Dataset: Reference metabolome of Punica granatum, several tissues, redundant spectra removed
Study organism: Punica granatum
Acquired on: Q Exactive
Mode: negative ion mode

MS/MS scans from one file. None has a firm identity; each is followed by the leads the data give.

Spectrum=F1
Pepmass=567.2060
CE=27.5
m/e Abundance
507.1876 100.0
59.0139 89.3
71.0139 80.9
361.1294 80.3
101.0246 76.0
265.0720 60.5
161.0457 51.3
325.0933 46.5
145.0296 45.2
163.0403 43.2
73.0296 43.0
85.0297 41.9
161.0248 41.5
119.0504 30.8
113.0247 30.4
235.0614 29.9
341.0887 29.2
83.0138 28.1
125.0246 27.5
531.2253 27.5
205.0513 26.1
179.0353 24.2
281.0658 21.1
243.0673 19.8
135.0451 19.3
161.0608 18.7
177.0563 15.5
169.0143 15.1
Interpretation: By mass alone: 161.0457 C6H9O5-, 125.0246 C6H5O3-, 113.0247 C5H5O3-, 101.0246 C4H5O3-, 85.0297 C4H5O2-, 83.0138 C4H3O2-, 73.0296 C3H5O2-, 71.0139 C3H3O2-, 59.0139 C2H3O2-.

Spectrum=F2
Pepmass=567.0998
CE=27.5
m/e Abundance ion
477.1042 100.0 C22H21O12- loss of C2H2O4
88.9882 48.4 C2HO4-
169.0145 40.2 C7H5O5-
125.0246 27.0 C6H5O3-
163.0403 18.3 C9H7O3-
145.0298 13.8 C9H5O2-
123.0090 13.4
61.9883 13.3
119.0504 13.2 C8H7O-
205.0506 10.9 C11H9O4-
151.0039 9.9
161.0606 9.3 C10H9O2-
60.9932 8.7 CHO3-
265.0728 8.4 C13H13O6-
300.9984 7.3
478.1093 6.4
107.0141 6.3
59.0139 6.1 C2H3O2-
177.0562 5.5 C10H9O3-
71.0139 5.1 C3H3O2-
139.0037 4.9
96.9602 4.3
161.0247 4.1 C9H5O3-
133.0662 4.0 C9H9O-
168.0066 3.7
235.0607 3.4
211.0248 3.2
101.0247 3.1
Interpretation: Ion formula probably C24H23O16-.

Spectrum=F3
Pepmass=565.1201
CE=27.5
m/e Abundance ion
343.0461 100.0 C17H11O8-
328.0226 58.4
312.9993 55.8
297.9755 30.8
59.0139 19.5 C2H3O2-
285.0048 10.7
329.0289 8.8
269.9804 8.6
314.0053 5.3
344.0488 4.9
145.0300 3.8
96.9601 2.8
353.0314 2.8
298.9827 2.6
125.0246 2.3
169.0143 2.2
Interpretation: [M+CH3COO]- of C23H22O13; a weak lead is TMEG, COc1cc2c(=O)oc3c(OC)c(OC4OC(CO)C(O)C(O)C4O)cc4c(=O)oc(c1OC)c2c34 or something close to it.
Candidates for C23H22O13 [M+CH3COO]-, with the chance of each: TMEG, COc1cc2c(=O)oc3c(OC)c(OC4OC(CO)C(O)C(O)C4O)cc4c(=O)oc(c1OC)c2c34: 0.13 | COc1cc2c(=O)oc3c(OC)c(OC4C(O)C(O)OC(CO)C4O)cc4c(=O)oc(c1OC)c2c34: 0.06 | COc1cc2c(=O)oc3c(OC)c(OC4OC(OC)C(O)C(O)C4O)cc4c(=O)oc(c1OC)c2c34: 0.03 | not listed: 0.78

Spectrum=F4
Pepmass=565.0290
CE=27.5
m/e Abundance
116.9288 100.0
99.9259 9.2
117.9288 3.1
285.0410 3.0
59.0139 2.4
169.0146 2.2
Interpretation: Reads as inorganic or metal-containing ion.

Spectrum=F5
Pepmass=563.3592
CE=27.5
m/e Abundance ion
59.0139 100.0 C2H3O2-
563.3589 6.0 C32H51O8- precursor
503.3381 5.1 C30H47O6- loss of C2H4O2
Interpretation: Likely formula C32H52O8 ([M-H]-, ion C32H51O8-).

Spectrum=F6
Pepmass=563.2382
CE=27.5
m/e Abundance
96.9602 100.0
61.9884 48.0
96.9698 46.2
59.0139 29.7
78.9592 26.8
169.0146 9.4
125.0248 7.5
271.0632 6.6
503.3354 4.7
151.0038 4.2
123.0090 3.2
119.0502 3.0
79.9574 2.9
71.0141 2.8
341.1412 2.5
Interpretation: By mass alone: 125.0248 C6H5O3-, 59.0139 C2H3O2-.

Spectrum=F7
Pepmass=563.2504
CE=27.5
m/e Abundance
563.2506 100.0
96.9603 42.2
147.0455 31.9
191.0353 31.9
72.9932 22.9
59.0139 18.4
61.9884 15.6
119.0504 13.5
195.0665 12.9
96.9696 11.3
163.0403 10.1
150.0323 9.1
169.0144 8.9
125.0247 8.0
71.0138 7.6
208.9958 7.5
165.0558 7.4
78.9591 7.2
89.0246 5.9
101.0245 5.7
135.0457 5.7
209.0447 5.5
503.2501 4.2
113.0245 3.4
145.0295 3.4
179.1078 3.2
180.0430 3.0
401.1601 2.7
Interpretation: By mass alone: 125.0247 C6H5O3-, 113.0245 C5H5O3-, 101.0245 C4H5O3-, 89.0246 C3H5O3-, 72.9932 C2HO3-, 71.0138 C3H3O2-, 59.0139 C2H3O2-.

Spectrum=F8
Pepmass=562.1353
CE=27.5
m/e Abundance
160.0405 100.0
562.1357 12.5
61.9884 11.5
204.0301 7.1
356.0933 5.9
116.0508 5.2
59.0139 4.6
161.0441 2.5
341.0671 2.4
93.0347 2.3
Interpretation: Candidate ion formulas, none certain: C29H24NO11- 0.82; C29H29BrN3O4- 0.14. Assuming C29H24NO11-: main product ions: 356.0933 C22H14NO4-, 204.0301 C10H6NO4-, 160.0405 C9H6NO2-, 116.0508 C8H6N-, 59.0139 C2H3O2-.
